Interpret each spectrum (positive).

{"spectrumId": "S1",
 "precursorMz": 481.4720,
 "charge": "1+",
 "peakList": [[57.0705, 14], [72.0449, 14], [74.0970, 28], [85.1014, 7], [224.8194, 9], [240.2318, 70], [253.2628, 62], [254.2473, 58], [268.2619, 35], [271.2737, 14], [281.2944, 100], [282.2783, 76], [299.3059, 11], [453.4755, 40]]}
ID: C30H61N2O2+; most likely C30H60N2O2 as [M+H]+. No structure assigned. Elutes at 6.8 min.

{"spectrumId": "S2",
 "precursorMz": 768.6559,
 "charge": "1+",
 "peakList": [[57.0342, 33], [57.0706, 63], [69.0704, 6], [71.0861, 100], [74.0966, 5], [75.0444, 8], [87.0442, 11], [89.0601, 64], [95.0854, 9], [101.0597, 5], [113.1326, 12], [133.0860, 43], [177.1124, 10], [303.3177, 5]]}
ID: By mass alone: 133.0860 C6H13O3+, 113.1326 C8H17+, 101.0597 C5H9O2+, 95.0854 C7H11+, 89.0601 C4H9O2+, 87.0442 C4H7O2+, 75.0444 C3H7O2+, 74.0966 C4H12N+, 71.0861 C5H11+, 69.0704 C5H9+. Formula: undetermined. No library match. Elutes at 6.9 min.

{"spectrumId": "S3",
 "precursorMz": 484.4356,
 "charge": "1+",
 "peakList": [[56.0502, 6, "C3H6N+"], [57.0706, 6, "C4H9+"], [58.0659, 5, "C3H8N+"], [74.0605, 9, "C3H8NO+"], [142.1226, 100, "C8H16NO+"], [174.1485, 36, "C9H20NO2+"], [224.8083, 7], [232.1690, 6], [311.2934, 38]]}
ID: Ion formula probably C29H58NO4+. Likely class: Fatty Acyls. Elutes at 6.9 min.

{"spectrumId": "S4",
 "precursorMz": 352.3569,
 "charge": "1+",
 "peakList": [[55.0548, 2, "C4H7+"], [56.0502, 2, "C3H6N+"], [57.0705, 3, "C4H9+"], [67.0549, 2, "C5H7+"], [69.0705, 3, "C5H9+"], [83.0860, 2, "C6H11+"], [84.0812, 13, "C5H10N+"], [85.0653, 3, "C5H9O+"], [97.1016, 2, "C7H13+"], [114.0914, 2, "C6H12NO+"], [268.2994, 11, "C18H38N+ (C5H8O lost)"], [324.3622, 4, "C22H46N+ (CO lost)"], [334.3458, 6], [352.3567, 100, "C23H46NO+ (precursor)"]]}
ID: C23H46NO+; most likely C23H45NO as [M+H]+. No structure assigned. Elutes at 7.1 min.

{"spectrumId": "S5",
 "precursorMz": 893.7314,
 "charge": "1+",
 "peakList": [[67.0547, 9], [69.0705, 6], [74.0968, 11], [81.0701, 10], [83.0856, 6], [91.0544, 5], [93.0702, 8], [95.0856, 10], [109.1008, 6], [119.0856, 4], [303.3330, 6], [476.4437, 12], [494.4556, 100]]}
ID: By mass alone: 95.0856 C7H11+, 93.0702 C7H9+, 83.0856 C6H11+, 81.0701 C6H9+, 74.0968 C4H12N+, 67.0547 C5H7+. Formula: undetermined. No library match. Elutes at 7.1 min.

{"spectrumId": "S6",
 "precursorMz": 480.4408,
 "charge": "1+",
 "peakList": [[55.0548, 3, "C4H7+"], [57.0705, 5, "C4H9+"], [67.0548, 4, "C5H7+"], [69.0703, 6, "C5H9+"], [74.0969, 19, "C4H12N+"], [81.0702, 5, "C6H9+"], [83.0860, 4, "C6H11+"], [95.0858, 6, "C7H11+"], [212.2370, 7, "C14H30N+"], [226.2520, 6], [250.2161, 3, "C16H28NO+"], [268.2260, 4], [462.4301, 22], [480.4405, 100, "C30H58NO3+ (precursor)"]]}
ID: Ion formula C30H58NO3+; adduct and structure open. Elutes at 6.8 min.

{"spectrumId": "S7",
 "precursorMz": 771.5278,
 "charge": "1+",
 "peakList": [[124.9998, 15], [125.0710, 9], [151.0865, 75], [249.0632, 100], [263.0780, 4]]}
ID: By mass alone: 151.0865 C8H11N2O+, 125.0710 C6H9N2O+. Formula: undetermined. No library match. Elutes at 7.0 min.

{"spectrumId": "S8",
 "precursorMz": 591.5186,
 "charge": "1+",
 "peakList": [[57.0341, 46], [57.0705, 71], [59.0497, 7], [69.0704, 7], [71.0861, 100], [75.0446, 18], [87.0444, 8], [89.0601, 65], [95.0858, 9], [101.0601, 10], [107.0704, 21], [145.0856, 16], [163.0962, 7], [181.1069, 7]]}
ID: By mass alone: 107.0704 C4H11O3+, 101.0601 C5H9O2+, 95.0858 C7H11+, 89.0601 C4H9O2+, 87.0444 C4H7O2+, 75.0446 C3H7O2+, 71.0861 C5H11+, 69.0704 C5H9+, 59.0497 C3H7O+. Formula: undetermined. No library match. Elutes at 7.1 min.

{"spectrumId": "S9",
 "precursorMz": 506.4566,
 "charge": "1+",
 "peakList": [[57.0704, 43, "C4H9+"], [69.0703, 11, "C5H9+"], [71.0859, 23, "C5H11+"], [95.0857, 11, "C7H11+"], [109.1012, 35, "C8H13+"], [135.0800, 29, "C9H11O+"], [149.1319, 26, "C11H17+"], [195.1370, 18], [270.3150, 100], [303.3358, 12], [432.3838, 37, "C28H50NO2+ (C4H10O lost)"], [460.4469, 21], [488.4428, 17], [506.4539, 47, "C32H60NO3+ (precursor)"]]}
ID: C32H60NO3+; most likely C32H59NO3 as [M+H]+. No structure assigned. Elutes at 6.9 min.

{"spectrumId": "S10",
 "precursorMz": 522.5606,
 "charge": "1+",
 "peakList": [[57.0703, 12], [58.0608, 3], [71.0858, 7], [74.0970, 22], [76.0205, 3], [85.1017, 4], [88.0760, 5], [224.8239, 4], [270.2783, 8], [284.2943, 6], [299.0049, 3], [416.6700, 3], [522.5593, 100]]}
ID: By mass alone: 88.0760 C4H10NO+, 85.1017 C6H13+, 74.0970 C4H12N+, 71.0858 C5H11+, 57.0703 C4H9+. Formula: undetermined. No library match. Elutes at 7.2 min.

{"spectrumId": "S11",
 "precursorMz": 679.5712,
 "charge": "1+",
 "peakList": [[57.0342, 43, "C3H5O+"], [57.0705, 72, "C4H9+"], [69.0704, 7, "C5H9+"], [71.0861, 100, "C5H11+"], [73.0653, 5, "C4H9O+"], [75.0446, 12, "C3H7O2+"], [87.0444, 12, "C4H7O2+"], [89.0601, 90], [95.0858, 7, "C7H11+"], [101.0600, 9, "C5H9O2+"], [113.1326, 8, "C8H17+"], [133.0860, 20], [177.1123, 13], [195.1225, 5, "C8H19O5+"]]}
ID: Ion formula probably C38H79O9+. Elutes at 6.9 min.

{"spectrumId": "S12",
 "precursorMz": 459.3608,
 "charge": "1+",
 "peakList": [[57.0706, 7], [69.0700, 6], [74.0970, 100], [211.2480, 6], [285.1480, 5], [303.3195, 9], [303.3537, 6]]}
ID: By mass alone: 74.0970 C4H12N+, 69.0700 C5H9+. Formula candidates: C25H51N2O3S+ (50% of fragment height). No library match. Elutes at 6.9 min.

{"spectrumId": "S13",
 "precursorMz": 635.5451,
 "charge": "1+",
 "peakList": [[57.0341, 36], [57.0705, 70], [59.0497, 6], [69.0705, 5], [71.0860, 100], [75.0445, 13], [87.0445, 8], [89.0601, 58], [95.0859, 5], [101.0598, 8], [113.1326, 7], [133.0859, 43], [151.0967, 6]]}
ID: By mass alone: 151.0967 C6H15O4+, 133.0859 C6H13O3+, 113.1326 C8H17+, 101.0598 C5H9O2+, 95.0859 C7H11+, 89.0601 C4H9O2+, 87.0445 C4H7O2+, 75.0445 C3H7O2+, 71.0860 C5H11+, 59.0497 C3H7O+. Formula: undetermined. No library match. Elutes at 7.0 min.

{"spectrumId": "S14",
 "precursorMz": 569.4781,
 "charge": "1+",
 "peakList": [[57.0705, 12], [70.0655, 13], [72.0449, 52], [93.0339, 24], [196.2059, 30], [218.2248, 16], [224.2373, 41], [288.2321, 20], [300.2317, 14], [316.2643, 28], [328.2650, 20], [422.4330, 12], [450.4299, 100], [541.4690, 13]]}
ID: By mass alone: 93.0339 C6H5O+, 72.0449 C3H6NO+, 70.0655 C4H8N+. Formula: undetermined. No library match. Elutes at 6.9 min.

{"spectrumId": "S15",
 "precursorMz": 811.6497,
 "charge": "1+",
 "peakList": [[57.0341, 38, "C3H5O+"], [57.0705, 72, "C4H9+"], [59.0496, 5, "C3H7O+"], [69.0703, 6, "C5H9+"], [71.0860, 100, "C5H11+"], [73.0653, 7, "C4H9O+"], [75.0445, 8, "C3H7O2+"], [87.0445, 14, "C4H7O2+"], [89.0601, 75], [95.0860, 5, "C7H11+"], [101.0600, 7, "C5H9O2+"], [113.1327, 8, "C8H17+"], [133.0859, 27], [177.1116, 6]]}
ID: Ion formula probably C44H91O12+. Elutes at 6.8 min.

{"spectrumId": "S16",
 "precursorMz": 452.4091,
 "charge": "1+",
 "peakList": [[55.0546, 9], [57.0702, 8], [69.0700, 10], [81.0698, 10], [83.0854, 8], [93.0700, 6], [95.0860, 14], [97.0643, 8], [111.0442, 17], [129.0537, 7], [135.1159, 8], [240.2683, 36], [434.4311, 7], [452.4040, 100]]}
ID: By mass alone: 111.0442 C6H7O2+, 95.0860 C7H11+, 93.0700 C7H9+, 83.0854 C6H11+, 81.0698 C6H9+, 69.0700 C5H9+, 57.0702 C4H9+, 55.0546 C4H7+. Formula: undetermined. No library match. Elutes at 7.0 min.

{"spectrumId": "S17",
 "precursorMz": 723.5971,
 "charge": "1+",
 "peakList": [[57.0341, 37, "C3H5O+"], [57.0705, 74, "C4H9+"], [59.0498, 5, "C3H7O+"], [69.0704, 5, "C5H9+"], [71.0860, 100, "C5H11+"], [73.0653, 5, "C4H9O+"], [75.0445, 10, "C3H7O2+"], [87.0445, 11, "C4H7O2+"], [89.0601, 77], [95.0857, 6, "C7H11+"], [101.0598, 8, "C5H9O2+"], [113.1326, 7, "C8H17+"], [133.0858, 33], [177.1123, 5]]}
ID: Ion formula probably C40H83O10+. Likely class: Glycerolipids. Elutes at 6.9 min.

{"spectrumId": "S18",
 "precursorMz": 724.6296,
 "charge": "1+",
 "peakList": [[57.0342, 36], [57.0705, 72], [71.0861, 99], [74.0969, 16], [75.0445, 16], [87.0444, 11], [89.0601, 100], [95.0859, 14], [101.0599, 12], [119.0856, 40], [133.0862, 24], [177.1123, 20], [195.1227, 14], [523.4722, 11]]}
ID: By mass alone: 133.0862 C6H13O3+, 119.0856 C9H11+, 101.0599 C5H9O2+, 95.0859 C7H11+, 89.0601 C4H9O2+, 87.0444 C4H7O2+, 75.0445 C3H7O2+, 74.0969 C4H12N+, 71.0861 C5H11+. Formula: undetermined. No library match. Elutes at 7.0 min.

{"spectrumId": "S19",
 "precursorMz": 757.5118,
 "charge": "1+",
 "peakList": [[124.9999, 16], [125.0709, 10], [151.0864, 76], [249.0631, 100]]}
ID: By mass alone: 151.0864 C8H11N2O+, 125.0709 C6H9N2O+. Formula: undetermined. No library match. Elutes at 6.8 min.

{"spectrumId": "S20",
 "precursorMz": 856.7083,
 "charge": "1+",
 "peakList": [[69.0704, 4, "C5H9+"], [71.0860, 100, "C5H11+"], [73.0654, 6, "C4H9O+"], [75.0445, 9, "C3H7O2+"], [87.0444, 12, "C4H7O2+"], [89.0601, 70], [95.0860, 6, "C7H11+"], [101.0600, 7, "C5H9O2+"], [113.1328, 12, "C8H17+"], [117.0907, 5, "C6H13O2+"], [131.0704, 4, "C6H11O3+"], [133.0858, 34], [177.1116, 10]]}
ID: C46H98NO12+; most likely C46H94O12 as [M+NH4]+. No structure assigned. Elutes at 6.8 min.
Ranked candidates for C46H94O12 [M+NH4]+: CCCCCCCCCCCCCCCCOCCOCCOCCOCCOCCOCCOCCOCCOCCOCCOCCOCCCCCCCC: 9%; CCCCCCCCCCCCCCCCCCCCCCCCOCCOCCOCCOCCOCCOCCOCCOCCOCCOCCOCCO (in silico): 3%; none of these: 88%

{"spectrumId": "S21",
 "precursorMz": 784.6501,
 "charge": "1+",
 "peakList": [[57.0341, 36, "C3H5O+"], [57.0705, 63, "C4H9+"], [71.0860, 100, "C5H11+"], [73.0653, 6, "C4H9O+"], [75.0445, 9, "C3H7O2+"], [87.0445, 10, "C4H7O2+"], [89.0601, 82], [95.0859, 7, "C7H11+"], [101.0602, 8, "C5H9O2+"], [113.1326, 12, "C8H17+"], [133.0858, 32], [151.0864, 18], [177.1120, 10], [249.0634, 21]]}
ID: C42H90NO11+; most likely C42H86O11 as [M+NH4]+. No structure assigned. Elutes at 6.8 min.
Ranked candidates for C42H86O11 [M+NH4]+: CCCCCCCCCCCCCCCCCCCCCCOCCOCCOCCOCCOCCOCCOCCOCCOCCOCCO: 18%; none of these: 82%

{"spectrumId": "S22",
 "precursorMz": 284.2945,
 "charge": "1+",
 "peakList": [[55.0549, 8, "C4H7+"], [57.0706, 15, "C4H9+"], [60.0450, 5, "C2H6NO+"], [69.0704, 11, "C5H9+"], [70.0656, 10, "C4H8N+"], [71.0861, 8, "C5H11+"], [83.0859, 10, "C6H11+"], [84.0813, 12, "C5H10N+"], [146.1049, 4], [177.0847, 5], [246.2683, 5], [266.2855, 8, "C18H36N+ (H2O lost)"], [282.2348, 4], [284.2943, 100, "C18H38NO+ (precursor)"]]}
ID: C18H38NO+; most likely C18H37NO as [M+H]+. No structure assigned. Elutes at 7.2 min.
Ranked candidates for C18H37NO [M+H]+: N-octadecylidenehydroxylamine, CCCCCCCCCCCCCCCCCC=NO: 18%; none of these: 82%

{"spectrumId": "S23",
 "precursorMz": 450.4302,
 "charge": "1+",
 "peakList": [[57.0705, 10, "C4H9+"], [71.0860, 7, "C5H11+"], [74.0969, 45, "C4H12N+"], [81.0700, 10, "C6H9+"], [93.0702, 5, "C7H9+"], [95.0856, 13, "C7H11+"], [210.1842, 11], [240.2686, 19, "C16H34N+"], [297.2395, 10], [303.3185, 5], [394.3672, 13], [422.4326, 6], [432.4165, 9], [450.4295, 100, "C29H56NO2+ (precursor)"]]}
ID: Ion formula probably C29H56NO2+. Elutes at 7.0 min.

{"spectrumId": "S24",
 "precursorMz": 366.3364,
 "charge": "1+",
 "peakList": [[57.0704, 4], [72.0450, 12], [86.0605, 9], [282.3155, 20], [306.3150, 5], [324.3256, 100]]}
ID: Ion formula C23H44NO2+; adduct and structure open. Elutes at 7.0 min.

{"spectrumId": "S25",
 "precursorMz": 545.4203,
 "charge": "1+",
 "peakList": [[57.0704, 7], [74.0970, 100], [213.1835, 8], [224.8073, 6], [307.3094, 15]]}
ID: By mass alone: 74.0970 C4H12N+, 57.0704 C4H9+. Formula: undetermined. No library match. Elutes at 7.0 min.

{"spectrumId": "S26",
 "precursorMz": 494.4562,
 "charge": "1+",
 "peakList": [[54.9377, 3], [55.0548, 3, "C4H7+"], [57.0705, 3, "C4H9+"], [67.0548, 4, "C5H7+"], [69.0704, 5, "C5H9+"], [81.0703, 4, "C6H9+"], [83.0859, 3, "C6H11+"], [95.0858, 4, "C7H11+"], [236.2004, 7, "C15H26NO+"], [240.2682, 12, "C16H34N+"], [254.2110, 8, "C15H28NO2+"], [466.4607, 3], [476.4454, 26], [494.4557, 100, "C31H60NO3+ (precursor)"]]}
ID: Ion formula probably C31H60NO3+. Elutes at 7.1 min.

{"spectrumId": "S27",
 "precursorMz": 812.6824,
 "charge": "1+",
 "peakList": [[57.0341, 33, "C3H5O+"], [57.0705, 62, "C4H9+"], [59.0497, 5, "C3H7O+"], [69.0704, 5, "C5H9+"], [71.0860, 100, "C5H11+"], [74.0969, 5], [75.0445, 8, "C3H7O2+"], [87.0445, 11, "C4H7O2+"], [89.0601, 74], [95.0856, 5, "C7H11+"], [101.0597, 8, "C5H9O2+"], [113.1325, 9, "C8H17+"], [133.0859, 33], [177.1118, 10]]}
ID: C44H94NO11+; most likely C44H90O11 as [M+NH4]+. No structure assigned. Elutes at 6.8 min.

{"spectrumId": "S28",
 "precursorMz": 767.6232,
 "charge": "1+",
 "peakList": [[57.0341, 38, "C3H5O+"], [57.0705, 74, "C4H9+"], [69.0704, 6, "C5H9+"], [71.0860, 100, "C5H11+"], [73.0654, 5, "C4H9O+"], [75.0445, 8, "C3H7O2+"], [81.0703, 4, "C6H9+"], [87.0444, 13, "C4H7O2+"], [89.0601, 78], [95.0859, 7, "C7H11+"], [101.0600, 8, "C5H9O2+"], [113.1325, 8, "C8H17+"], [133.0859, 28], [177.1122, 7]]}
ID: Ion formula probably C42H87O11+. Elutes at 6.8 min.

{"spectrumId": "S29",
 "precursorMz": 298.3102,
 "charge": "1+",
 "peakList": [[57.0706, 16, "C4H9+"], [60.0451, 14, "C2H6NO+"], [70.0657, 15, "C4H8N+"], [71.0861, 12, "C5H11+"], [83.0863, 4, "C6H11+"], [84.0811, 14, "C5H10N+"], [85.1015, 6, "C6H13+"], [224.7975, 5], [298.3103, 100, "C19H40NO+ (precursor)"]]}
ID: C19H40NO+; most likely C19H39NO as [M+H]+. No structure assigned. Elutes at 6.9 min.
Ranked candidates for C19H39NO [M+H]+: 1-aminononadec-3-en-2-ol, CCCCCCCCCCCCCCCC=CC(O)CN: 26%; N-nonadecylidenehydroxylamine, CCCCCCCCCCCCCCCCCCC=NO: 5%; none of these: 69%

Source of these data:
Organism or sample type: Streptomyces sp.
Mass spectrometer: Q Exactive HF
Project: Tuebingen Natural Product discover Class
